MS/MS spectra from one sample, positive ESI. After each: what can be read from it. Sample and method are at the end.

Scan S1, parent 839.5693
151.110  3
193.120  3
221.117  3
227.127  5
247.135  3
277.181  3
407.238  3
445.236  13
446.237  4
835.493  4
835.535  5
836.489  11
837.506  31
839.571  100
No confident formula. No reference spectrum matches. Observed at 8.0 min.

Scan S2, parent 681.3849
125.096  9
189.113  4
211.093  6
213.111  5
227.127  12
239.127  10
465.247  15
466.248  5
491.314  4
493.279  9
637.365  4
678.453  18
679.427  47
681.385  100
Small ions: 125.096 C8H13O+. No confident formula. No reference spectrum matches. Observed at 8.2 min.

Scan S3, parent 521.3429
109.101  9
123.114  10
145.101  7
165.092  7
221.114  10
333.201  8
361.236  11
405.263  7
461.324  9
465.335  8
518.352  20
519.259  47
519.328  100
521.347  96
Small ions: 145.101 C11H13+, 109.101 C8H13+. No confident formula. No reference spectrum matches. Observed at 8.5 min.

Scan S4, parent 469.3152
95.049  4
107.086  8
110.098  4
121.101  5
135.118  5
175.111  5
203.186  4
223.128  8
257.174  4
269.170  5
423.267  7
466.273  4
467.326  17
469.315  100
Small ions: 121.101 C9H13+, 95.049 C6H7O+. No confident formula. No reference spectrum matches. Observed at 8.3 min.

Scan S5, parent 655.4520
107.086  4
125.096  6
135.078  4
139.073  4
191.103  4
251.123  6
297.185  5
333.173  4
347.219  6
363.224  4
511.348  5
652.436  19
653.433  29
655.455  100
Small ions: 125.096 C8H13O+, 107.086 C8H11+. No confident formula. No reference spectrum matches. Observed at 9.0 min.

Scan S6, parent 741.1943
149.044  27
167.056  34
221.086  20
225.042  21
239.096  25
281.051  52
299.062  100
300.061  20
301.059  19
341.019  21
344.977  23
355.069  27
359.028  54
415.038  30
Small ions: 167.056 C6H7N4O2+, 149.044 C5H9O5+. No confident formula. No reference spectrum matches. Observed at 10.6 min.

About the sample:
Species: Homo sapiens
Mass spectrometer: maXis
Study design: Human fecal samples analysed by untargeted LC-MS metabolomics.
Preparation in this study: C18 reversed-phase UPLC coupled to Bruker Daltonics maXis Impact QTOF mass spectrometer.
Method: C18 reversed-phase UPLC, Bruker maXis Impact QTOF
Material: feces
Data set: ONR - Human- QTOF
